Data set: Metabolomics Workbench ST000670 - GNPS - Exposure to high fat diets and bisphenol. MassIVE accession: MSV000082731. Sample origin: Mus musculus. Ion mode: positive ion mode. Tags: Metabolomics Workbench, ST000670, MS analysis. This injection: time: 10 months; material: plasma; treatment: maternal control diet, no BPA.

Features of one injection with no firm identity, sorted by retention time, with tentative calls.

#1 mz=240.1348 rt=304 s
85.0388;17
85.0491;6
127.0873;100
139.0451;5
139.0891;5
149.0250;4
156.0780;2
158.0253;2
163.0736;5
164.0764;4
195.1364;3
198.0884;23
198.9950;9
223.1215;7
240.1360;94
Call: Tentative composition C11H18N3O3+. Estimated probability 0.59.
Assigned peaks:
  240.1360 C11H18N3O3+ (precursor)
  198.0884 C8H12N3O3+ (C3H6 lost)
  127.0873 C6H11N2O+
  85.0388 C3H5N2O+

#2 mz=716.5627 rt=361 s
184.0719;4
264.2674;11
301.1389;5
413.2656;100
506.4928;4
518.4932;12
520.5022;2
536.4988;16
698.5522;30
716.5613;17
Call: Tentative composition C40H78NO9+.

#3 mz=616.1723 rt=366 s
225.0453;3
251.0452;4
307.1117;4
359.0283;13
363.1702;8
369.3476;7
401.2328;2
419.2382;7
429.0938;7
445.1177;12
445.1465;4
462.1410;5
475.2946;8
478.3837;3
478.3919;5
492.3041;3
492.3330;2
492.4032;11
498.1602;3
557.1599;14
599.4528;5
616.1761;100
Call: Reads as siloxane background ion. This scan alone may not settle the call. Estimated probability 0.93.

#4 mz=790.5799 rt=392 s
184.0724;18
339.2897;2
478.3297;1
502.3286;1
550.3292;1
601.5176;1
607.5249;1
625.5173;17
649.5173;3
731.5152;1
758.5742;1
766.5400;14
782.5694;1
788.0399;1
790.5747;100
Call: Likely the lipid PC O-38:7 (C46H80NO7P, [M+H]+). This scan alone may not settle the call. Estimated probability 0.78.
Assigned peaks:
  790.5747 C46H81NO7P+ (precursor)
  601.5176 C39H69O4+
  502.3286 C26H49NO6P+
  478.3297 C24H49NO6P+
  339.2897 C21H39O3+
  184.0724 C5H15NO4P+

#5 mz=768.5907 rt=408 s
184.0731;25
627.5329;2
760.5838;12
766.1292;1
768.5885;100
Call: Likely the lipid PC O-36:4 (C44H82NO7P, [M+H]+). Estimated probability 0.82.
Assigned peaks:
  768.5885 C44H83NO7P+ (precursor)
  627.5329 C41H71O4+
  184.0731 C5H15NO4P+

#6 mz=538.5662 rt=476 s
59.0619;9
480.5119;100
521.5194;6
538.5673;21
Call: Candidate ion formulas, none certain: C34H72N3O+, score 0.12.

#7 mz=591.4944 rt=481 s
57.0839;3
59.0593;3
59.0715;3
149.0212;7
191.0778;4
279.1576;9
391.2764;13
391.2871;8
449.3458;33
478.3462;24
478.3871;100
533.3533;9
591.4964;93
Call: Ion formula C35H68NaO5+; adduct and structure open. Another ion of the same compound would help confirm this. Some main peaks are unassigned, so the spectrum may be mixed.

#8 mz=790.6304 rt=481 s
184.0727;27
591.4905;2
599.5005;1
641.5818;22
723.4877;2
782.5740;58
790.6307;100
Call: Ion formula C44H89NO8P+; adduct and structure open.
